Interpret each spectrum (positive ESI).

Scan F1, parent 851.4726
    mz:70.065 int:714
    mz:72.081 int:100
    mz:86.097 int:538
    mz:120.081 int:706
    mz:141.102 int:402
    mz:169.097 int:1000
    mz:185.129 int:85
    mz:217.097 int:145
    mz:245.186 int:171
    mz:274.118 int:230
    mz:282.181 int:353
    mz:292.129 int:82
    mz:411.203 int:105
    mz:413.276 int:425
By mass alone: 120.081 C8H10N+, 86.097 C5H12N+, 72.081 C4H10N+, 70.065 C4H8N+. Commonly read as 120.081 (phenylalanine immonium), 86.097 (leucine or isoleucine immonium), 70.065 (proline immonium), though other structures fit. Formula: undetermined. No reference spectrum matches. Retention 3.4 min.

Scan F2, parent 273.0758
    mz:81.070 int:36
    mz:95.049 int:143 <C6H7O+>
    mz:107.049 int:254 <C7H7O+>
    mz:123.044 int:948 <C7H7O2+>
    mz:124.047 int:78
    mz:151.039 int:300 <C8H7O3+>
    mz:152.043 int:34
    mz:153.018 int:107 <C7H5O4+>
    mz:179.034 int:465 <C9H7O4+ loss of C6H6O>
    mz:180.037 int:45
    mz:227.070 int:134 <C14H11O3+ loss of CH2O2>
    mz:255.065 int:270 <C15H11O4+ loss of H2O>
    mz:256.068 int:55
    mz:273.075 int:1000 <C15H13O5+ (precursor)>
Tentatively BIDD:ER0071, O=C1c2c(O)cc(O)cc2OCC1c1ccc(O)cc1 (C15H12O5, [M+H]+). Class: Isoflavonoids. Retention 3.4 min.
Possible structures for C15H12O5 [M+H]+ (probability): BIDD:ER0071, O=C1c2c(O)cc(O)cc2OCC1c1ccc(O)cc1, p=0.52 | 6-Hydroxydihydrodaidzein, O=C1c2cc(O)c(O)cc2OCC1c1ccc(O)cc1, p=0.18 | 8-Hydroxydihydrodaidzein, O=C1c2ccc(O)c(O)c2OCC1c1ccc(O)cc1, p=0.05 | 7,8-dihydroxy-3-(4-hydroxyphenyl)-3,4-dihydrochromen-2-one, O=C1Oc2c(ccc(O)c2O)CC1c1ccc(O)cc1, p=0.04 | other, p=0.21

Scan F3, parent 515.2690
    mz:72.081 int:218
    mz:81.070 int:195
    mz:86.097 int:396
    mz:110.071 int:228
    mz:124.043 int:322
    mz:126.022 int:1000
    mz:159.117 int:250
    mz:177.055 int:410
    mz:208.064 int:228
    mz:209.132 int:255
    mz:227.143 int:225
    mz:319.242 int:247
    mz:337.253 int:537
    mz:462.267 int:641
By mass alone: 159.117 C12H15+, 86.097 C5H12N+, 81.070 C6H9+, 72.081 C4H10N+. Commonly read as 86.097 (leucine or isoleucine immonium), though other structures fit. Formula: undetermined. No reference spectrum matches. Retention 3.5 min.

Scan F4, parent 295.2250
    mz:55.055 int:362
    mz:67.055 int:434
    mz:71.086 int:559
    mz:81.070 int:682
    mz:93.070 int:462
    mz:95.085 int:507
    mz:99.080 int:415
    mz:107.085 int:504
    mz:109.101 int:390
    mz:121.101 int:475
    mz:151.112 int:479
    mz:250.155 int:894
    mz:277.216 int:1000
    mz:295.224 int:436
Losses from the precursor: H2O to 277.216. By mass alone: 151.112 C10H15O+, 121.101 C9H13+, 109.101 C8H13+, 107.085 C8H11+, 95.085 C7H11+, 93.070 C7H9+, 81.070 C6H9+, 71.086 C5H11+, 67.055 C5H7+, 55.055 C4H7+. Formula: undetermined. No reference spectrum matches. Retention 3.5 min.

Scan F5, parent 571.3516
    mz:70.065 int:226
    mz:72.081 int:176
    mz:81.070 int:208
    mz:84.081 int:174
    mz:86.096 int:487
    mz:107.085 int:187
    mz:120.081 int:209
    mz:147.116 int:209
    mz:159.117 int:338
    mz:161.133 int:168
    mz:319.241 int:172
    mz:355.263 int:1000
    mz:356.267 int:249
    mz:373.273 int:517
By mass alone: 161.133 C12H17+, 159.117 C12H15+, 147.116 C11H15+, 120.081 C8H10N+, 107.085 C8H11+, 86.096 C5H12N+, 84.081 C5H10N+, 81.070 C6H9+, 72.081 C4H10N+, 70.065 C4H8N+. Commonly read as 120.081 (phenylalanine immonium), 86.096 (leucine or isoleucine immonium), 84.081 (lysine or pipecolate immonium), though other structures fit. Formula: undetermined. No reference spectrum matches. Retention 3.5 min.

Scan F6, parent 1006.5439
    mz:72.081 int:572 <C4H10N+>
    mz:86.096 int:643 <C5H12N+>
    mz:120.081 int:804 <C8H10N+>
    mz:159.113 int:167 <C7H15N2O2+>
    mz:187.108 int:396 <C8H15N2O3+>
    mz:201.123 int:1000 <C9H17N2O3+>
    mz:215.103 int:191 <C9H15N2O4+>
    mz:219.149 int:166 <C13H19N2O+>
    mz:229.118 int:685 <C10H17N2O4+>
    mz:233.165 int:221 <C14H21N2O+>
    mz:247.144 int:164 <C14H19N2O2+>
    mz:330.181 int:145 <C18H24N3O3+>
    mz:344.145 int:826
    mz:443.214 int:195
C47H76N9O15+; most likely C47H75N9O15 as [M+H]+. No structure assigned. Retention 3.6 min.

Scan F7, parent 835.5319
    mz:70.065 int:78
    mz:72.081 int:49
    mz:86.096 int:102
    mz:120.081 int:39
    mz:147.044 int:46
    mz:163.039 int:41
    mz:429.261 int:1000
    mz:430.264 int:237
By mass alone: 86.096 C5H12N+, 70.065 C4H8N+. Formula: undetermined. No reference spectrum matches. Retention 3.6 min.

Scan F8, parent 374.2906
    mz:81.070 int:453 <C6H9+>
    mz:95.085 int:358 <C7H11+>
    mz:107.085 int:304 <C8H11+>
    mz:109.101 int:381 <C8H13+>
    mz:121.101 int:272 <C9H13+>
    mz:133.102 int:285 <C10H13+>
    mz:135.116 int:290 <C10H15+>
    mz:147.117 int:361 <C11H15+>
    mz:157.061 int:659
    mz:159.117 int:587 <C12H15+>
    mz:219.174 int:1000
    mz:246.171 int:374 <C12H24NO4+>
    mz:355.262 int:744
    mz:356.266 int:363
Ion formula probably C20H40NO5+. This scan alone may not settle the call. Retention 3.6 min.

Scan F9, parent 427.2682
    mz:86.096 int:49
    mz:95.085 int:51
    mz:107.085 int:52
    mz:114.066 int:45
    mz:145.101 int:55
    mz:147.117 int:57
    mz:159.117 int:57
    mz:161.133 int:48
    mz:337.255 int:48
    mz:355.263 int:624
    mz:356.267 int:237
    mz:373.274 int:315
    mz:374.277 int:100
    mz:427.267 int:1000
Ion formula probably C21H40NaO7+. Another ion of the same compound would help confirm this. Retention 3.7 min.

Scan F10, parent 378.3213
    mz:67.054 int:370 <C5H7+>
    mz:70.065 int:299
    mz:72.081 int:385
    mz:81.070 int:548 <C6H9+>
    mz:86.096 int:470
    mz:93.070 int:292 <C7H9+>
    mz:95.085 int:589 <C7H11+>
    mz:109.101 int:580 <C8H13+>
    mz:119.085 int:283 <C9H11+>
    mz:121.101 int:288 <C9H13+>
    mz:147.117 int:300 <C11H15+>
    mz:279.231 int:499 <C18H31O2+ loss of C2H13NO3>
    mz:359.266 int:185
    mz:361.236 int:1000
Ion formula probably C20H44NO5+. The call may need more than this one scan. Retention 3.7 min.

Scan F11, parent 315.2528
    mz:67.055 int:381 <C5H7+>
    mz:69.070 int:254 <C5H9+>
    mz:81.070 int:704 <C6H9+>
    mz:95.086 int:696 <C7H11+>
    mz:107.085 int:191 <C8H11+>
    mz:109.101 int:448 <C8H13+>
    mz:121.101 int:223 <C9H13+>
    mz:123.117 int:239 <C9H15+>
    mz:135.117 int:213 <C10H15+>
    mz:251.179 int:268
    mz:261.221 int:291 <C18H29O+ loss of 3 H2O>
    mz:269.189 int:445
    mz:279.231 int:1000 <C18H31O2+ loss of 2 H2O>
    mz:280.235 int:231
A weak lead: FA 18:1;O2, C18H34O4, [M+H]+. Retention 3.7 min.

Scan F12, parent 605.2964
    mz:70.065 int:78 <C4H8N+>
    mz:86.096 int:185 <C5H12N+>
    mz:120.081 int:72 <C8H10N+>
    mz:124.076 int:170 <C7H10NO+>
    mz:136.076 int:76 <C8H10NO+>
    mz:159.117 int:68 <C12H15+>
    mz:166.086 int:70 <C9H12NO2+>
    mz:180.102 int:1000 <C10H14NO2+>
    mz:181.105 int:80
    mz:232.071 int:240 <C11H10N3O3+>
    mz:285.122 int:106 <C13H19NO6+•>
    mz:299.137 int:103 <C17H19N2O3+>
    mz:303.170 int:286 <C17H23N2O3+>
    mz:480.212 int:180 <C26H30N3O6+>
Ion formula probably C33H41N4O7+. Retention 3.7 min.

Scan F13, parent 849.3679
    mz:72.081 int:116 <C4H10N+>
    mz:86.097 int:132 <C5H12N+>
    mz:145.028 int:143 <C9H5O2+>
    mz:147.044 int:906 <C9H7O2+>
    mz:177.055 int:1000 <C10H9O3+>
    mz:235.144 int:293 <C13H19N2O2+>
    mz:261.123 int:186 <C14H17N2O3+>
    mz:265.154 int:210 <C14H21N2O3+>
    mz:291.133 int:160 <C15H19N2O4+>
    mz:293.079 int:86
    mz:307.096 int:160
    mz:325.106 int:340
    mz:351.086 int:379
    mz:439.185 int:137 <C24H27N2O6+>
Ion formula probably C47H53N4O11+. Retention 3.8 min.

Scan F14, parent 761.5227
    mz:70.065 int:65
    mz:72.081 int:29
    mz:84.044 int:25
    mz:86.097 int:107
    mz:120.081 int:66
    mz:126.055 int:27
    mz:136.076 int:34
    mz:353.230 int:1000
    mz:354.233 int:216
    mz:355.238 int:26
By mass alone: 120.081 C8H10N+, 86.097 C5H12N+, 70.065 C4H8N+. Formula: undetermined. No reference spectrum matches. Retention 3.8 min.

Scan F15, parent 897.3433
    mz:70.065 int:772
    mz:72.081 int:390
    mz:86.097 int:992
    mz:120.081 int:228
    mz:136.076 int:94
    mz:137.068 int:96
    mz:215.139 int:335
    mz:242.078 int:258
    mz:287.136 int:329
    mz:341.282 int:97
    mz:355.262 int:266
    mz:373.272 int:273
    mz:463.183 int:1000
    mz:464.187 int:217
By mass alone: 120.081 C8H10N+, 86.097 C5H12N+, 72.081 C4H10N+, 70.065 C4H8N+. Commonly read as 120.081 (phenylalanine immonium), 86.097 (leucine or isoleucine immonium), 70.065 (proline immonium), though other structures fit. Formula: undetermined. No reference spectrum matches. Retention 3.8 min.

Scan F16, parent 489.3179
    mz:95.086 int:774 <C7H11+>
    mz:107.085 int:613 <C8H11+>
    mz:109.101 int:608 <C8H13+>
    mz:119.085 int:783 <C9H11+>
    mz:135.117 int:611 <C10H15+>
    mz:145.101 int:856 <C11H13+>
    mz:149.096 int:965 <C10H13O+>
    mz:159.117 int:828 <C12H15+>
    mz:161.133 int:685 <C12H17+>
    mz:173.133 int:1000 <C13H17+>
    mz:175.148 int:842 <C13H19+>
    mz:185.133 int:858 <C14H17+>
    mz:187.148 int:768 <C14H19+>
    mz:189.127 int:784 <C13H17O+>
[M+H]+ of C29H44O6; a weak lead is CC1(C)CCC2(C(=O)O)CCC3=C(CCC4C3(C)CCC3C4(C)CC(O)C(O)C3(C)C(=O)O)C2C1 or something close to it. This scan alone may not settle the call. Retention 3.8 min.
Possible structures for C29H44O6 [M+H]+ (probability): CC1(C)CCC2(C(=O)O)CCC3=C(CCC4C3(C)CCC3C4(C)CC(O)C(O)C3(C)C(=O)O)C2C1, p=0.30 | other, p=0.70

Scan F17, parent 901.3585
    mz:70.065 int:1000 <C4H8N+>
    mz:72.081 int:178 <C4H10N+>
    mz:86.096 int:569 <C5H12N+>
    mz:120.081 int:179 <C8H10N+>
    mz:136.075 int:77 <C8H10NO+>
    mz:183.149 int:521 <C10H19N2O+>
    mz:211.145 int:197
    mz:215.138 int:77 <C10H19N2O3+>
    mz:217.137 int:101
    mz:312.190 int:63
    mz:471.306 int:75
    mz:472.316 int:61
    mz:571.263 int:87
    mz:901.360 int:200 <C48H54N4NaO12+ (precursor)>
C48H54N4NaO12+; most likely C48H54N4O12 as [M+Na]+. No structure assigned. Another ion of the same compound would help confirm this. Retention 3.8 min.

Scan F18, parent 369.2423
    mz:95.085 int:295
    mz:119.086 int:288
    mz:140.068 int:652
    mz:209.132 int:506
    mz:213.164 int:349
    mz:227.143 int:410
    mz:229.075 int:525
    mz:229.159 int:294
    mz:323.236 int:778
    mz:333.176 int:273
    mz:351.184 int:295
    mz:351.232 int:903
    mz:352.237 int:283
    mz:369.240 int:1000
Losses from the precursor: H2O to 351.232, CH2O2 to 323.236. By mass alone: 119.086 C9H11+, 95.085 C7H11+. Formula: undetermined. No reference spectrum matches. Retention 3.8 min.

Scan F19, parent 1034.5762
    mz:86.096 int:1000 <C5H12N+>
    mz:120.081 int:459 <C8H10N+>
    mz:173.128 int:110 <C8H17N2O2+>
    mz:183.113 int:93 <C9H15N2O2+>
    mz:201.123 int:938 <C9H17N2O3+>
    mz:202.127 int:71
    mz:229.118 int:565 <C10H17N2O4+>
    mz:233.165 int:253 <C14H21N2O+>
    mz:261.160 int:195 <C15H21N2O2+>
    mz:330.182 int:61 <C18H24N3O3+>
    mz:344.145 int:510
    mz:345.148 int:60
    mz:376.188 int:89
    mz:457.228 int:87
Ion formula probably C49H80N9O15+. Retention 3.8 min.

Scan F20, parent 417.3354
    mz:81.070 int:209 <C6H9+>
    mz:95.086 int:217 <C7H11+>
    mz:107.085 int:204 <C8H11+>
    mz:109.101 int:228 <C8H13+>
    mz:132.011 int:421
    mz:145.102 int:198 <C11H13+>
    mz:147.117 int:183 <C11H15+>
    mz:187.078 int:238
    mz:230.121 int:1000
    mz:231.124 int:176
    mz:302.141 int:486
    mz:381.313 int:212 <C27H41O+ loss of 2 H2O>
    mz:399.327 int:228 <C27H43O2+ loss of H2O>
    mz:417.336 int:250 <C27H45O3+ (precursor)>
Ion formula C27H45O3+; adduct and structure open. Retention 3.9 min.
Possible structures for C27H44O3 [M+H]+ (probability): Secalciferol, C=C1CCC(O)CC1=CC=C1CCCC2(C)C1CCC2C(C)CCC(O)C(C)(C)O, p=0.19 | CC(=C1C(O)CC2C3CCC4CC(O)CCC4(C)C3CCC12C)C1CCC(C)CO1, p=0.07 | C=C1CCC(O)CC1=CC=C1CCCC2(C)C1CCC2C(C)CCCC(C)(O)CO, p=0.07 | CC1=C(CCC(C)CO)OC2CC3C4CCC5CC(O)CCC5(C)C4CCC3(C)C12, p=0.05 | 20S,24S-dihydroxycholecalciferol, C=C1CCC(O)CC1=CC=C1CCCC2(C)C1CCC2C(C)(O)CCC(O)C(C)C, p=0.05 | other, p=0.57

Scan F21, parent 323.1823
    mz:67.055 int:10 <C5H7+>
    mz:69.070 int:11 <C5H9+>
    mz:81.070 int:18 <C6H9+>
    mz:93.070 int:6 <C7H9+>
    mz:95.086 int:23 <C7H11+>
    mz:107.086 int:20 <C8H11+>
    mz:109.065 int:6 <C7H9O+>
    mz:111.080 int:11 <C7H11O+>
    mz:119.085 int:6 <C9H11+>
    mz:121.101 int:11 <C9H13+>
    mz:126.022 int:11
    mz:133.101 int:6 <C10H13+>
    mz:147.117 int:11 <C11H15+>
    mz:323.183 int:1000 <C16H28NaO5+ (precursor)>
C16H28NaO5+; most likely C16H28O5 as [M+Na]+. No structure assigned. Another ion of the same compound would help confirm this. Retention 3.9 min.

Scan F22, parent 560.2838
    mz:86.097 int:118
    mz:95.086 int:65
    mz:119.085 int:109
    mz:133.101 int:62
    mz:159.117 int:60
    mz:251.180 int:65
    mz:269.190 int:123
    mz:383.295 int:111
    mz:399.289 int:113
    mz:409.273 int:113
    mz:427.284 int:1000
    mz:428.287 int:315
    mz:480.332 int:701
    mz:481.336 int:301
By mass alone: 159.117 C12H15+, 133.101 C10H13+, 119.085 C9H11+, 95.086 C7H11+, 86.097 C5H12N+. Formula: undetermined. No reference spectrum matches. Retention 4.0 min.

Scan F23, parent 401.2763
    mz:69.070 int:39 <C5H9+>
    mz:81.070 int:87 <C6H9+>
    mz:93.070 int:91 <C7H9+>
    mz:95.086 int:86 <C7H11+>
    mz:119.086 int:55 <C9H11+>
    mz:121.101 int:34 <C9H13+>
    mz:123.117 int:69 <C9H15+>
    mz:126.022 int:35
    mz:147.117 int:37 <C11H15+>
    mz:159.117 int:33 <C12H15+>
    mz:303.230 int:76
    mz:321.241 int:37
    mz:339.255 int:34 <C21H34NNaO+•>
    mz:401.278 int:1000 <C22H38N2NaO3+ (precursor)>
Ion formula probably C22H38N2NaO3+. Another ion of the same compound would help confirm this. Retention 4.0 min.

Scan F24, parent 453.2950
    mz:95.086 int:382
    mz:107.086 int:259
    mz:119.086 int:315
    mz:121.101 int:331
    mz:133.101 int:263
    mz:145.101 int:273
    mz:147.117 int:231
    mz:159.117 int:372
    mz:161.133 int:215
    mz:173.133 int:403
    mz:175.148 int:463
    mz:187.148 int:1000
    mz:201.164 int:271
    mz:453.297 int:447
Candidate ion formulas, none certain: C24H41N2O6+ (score 0.67, explains 96%). The first would be C24H40N2O6 as [M+H]+. If C24H41N2O6+: assigned ions: 201.164 C15H21+, 187.148 C14H19+, 175.148 C13H19+, 173.133 C13H17+, 161.133 C12H17+, 159.117 C12H15+, 147.117 C11H15+, 145.101 C11H13+, 133.101 C10H13+, 121.101 C9H13+, 119.086 C9H11+, 107.086 C8H11+, 95.086 C7H11+. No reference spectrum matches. Retention 4.0 min.

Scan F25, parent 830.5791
    mz:86.097 int:51 <C5H12N+>
    mz:213.163 int:51 <C16H21+>
    mz:307.243 int:57 <C23H31+>
    mz:325.253 int:81 <C23H33O+>
    mz:335.237 int:162 <C24H31O+>
    mz:353.248 int:582 <C24H33O2+>
    mz:354.250 int:134
    mz:371.258 int:1000 <C24H35O3+>
    mz:372.261 int:234
    mz:389.268 int:613 <C24H37O4+>
    mz:390.272 int:139
    mz:407.279 int:491 <C24H39O5+>
    mz:408.282 int:108
    mz:424.306 int:58 <C24H42NO5+>
[2M+NH4]+ of C24H38O5; probably 7-Ketodeoxycholic acid, CC(CCC(=O)O)C1CCC2C3C(=O)CC4CC(O)CCC4(C)C3CC(O)C12C or a near isomer. Another ion of the same compound would help confirm this. Retention 4.0 min.

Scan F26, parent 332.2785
    mz:67.055 int:402 <C5H7+>
    mz:69.070 int:388 <C5H9+>
    mz:81.070 int:775 <C6H9+>
    mz:93.070 int:379 <C7H9+>
    mz:95.086 int:1000 <C7H11+>
    mz:107.086 int:532 <C8H11+>
    mz:109.101 int:585 <C8H13+>
    mz:121.101 int:536 <C9H13+>
    mz:135.117 int:406 <C10H15+>
    mz:147.117 int:502 <C11H15+>
    mz:279.231 int:667 <C18H31O2+ loss of 2 H2O + NH3>
    mz:285.185 int:356
    mz:287.200 int:843
    mz:315.195 int:756
A weak lead: FA 18:1;O2, C18H34O4, [M+NH4]+. Retention 4.0 min.

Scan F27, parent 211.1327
    mz:67.055 int:240 <C5H7+>
    mz:81.034 int:765 <C5H5O+>
    mz:81.070 int:405 <C6H9+>
    mz:83.049 int:303 <C5H7O+>
    mz:83.086 int:504 <C6H11+>
    mz:95.049 int:309 <C6H7O+>
    mz:95.085 int:385 <C7H11+>
    mz:133.102 int:231 <C10H13+ loss of C2H6O3>
    mz:147.117 int:251 <C11H15+ loss of CH2O2 + H2O>
    mz:152.007 int:435
    mz:157.101 int:224 <C12H13+ loss of 3 H2O>
    mz:168.077 int:1000
    mz:175.112 int:246 <C12H15O+ loss of 2 H2O>
    mz:193.122 int:486 <C12H17O2+ loss of H2O>
C12H19O3+; most likely C12H18O3 as [M+H]+. No structure assigned. Retention 4.1 min.
Possible structures for C12H18O3 [M+H]+ (probability): 2-furan-octanoic acid, O=C(O)CCCCCCCc1ccco1, p=0.41 | 7-(2-oxocyclopent-3-en-1-yl)heptanoic acid, O=C(O)CCCCCCC1CC=CC1=O, p=0.04 | other, p=0.55

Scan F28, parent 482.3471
    mz:75.026 int:363
    mz:95.086 int:206 <C7H11+>
    mz:107.086 int:214 <C8H11+>
    mz:121.101 int:156 <C9H13+>
    mz:126.022 int:217
    mz:133.101 int:168 <C10H13+>
    mz:140.068 int:177
    mz:145.101 int:185 <C11H13+>
    mz:147.117 int:224 <C11H15+>
    mz:159.117 int:219 <C12H15+>
    mz:161.133 int:199 <C12H17+>
    mz:411.289 int:376 <C27H39O3+ loss of H9NO3>
    mz:429.299 int:1000 <C27H41O4+ loss of 2 H2O + NH3>
    mz:430.304 int:314
C27H48NO6+; most likely C27H44O6 as [M+NH4]+. No structure assigned. Class: Steroids and steroid derivatives. Retention 4.1 min.

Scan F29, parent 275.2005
    mz:61.011 int:261
    mz:81.070 int:247 <C6H9+>
    mz:83.086 int:218 <C6H11+>
    mz:91.054 int:172 <C7H7+>
    mz:95.086 int:228 <C7H11+>
    mz:97.101 int:194 <C7H13+>
    mz:107.085 int:222 <C8H11+>
    mz:119.085 int:204 <C9H11+>
    mz:121.101 int:140 <C9H13+>
    mz:133.101 int:198 <C10H13+>
    mz:163.148 int:642 <C12H19+>
    mz:181.159 int:433 <C12H21O+ loss of C6H6O>
    mz:259.172 int:1000
    mz:275.200 int:518 <C18H27O2+ (precursor)>
Ion formula C18H27O2+; adduct and structure open. Retention 4.1 min.

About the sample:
Sample origin: Mus musculus
MS platform: Q Exactive
Preparation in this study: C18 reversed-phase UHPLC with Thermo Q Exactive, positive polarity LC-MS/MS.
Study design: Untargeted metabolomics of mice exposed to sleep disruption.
Strain: C57BL/6N
Treatment: sleep disruption (group not specified)
Method: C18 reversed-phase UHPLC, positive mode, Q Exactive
Data set: ONR MouseStudy
Repository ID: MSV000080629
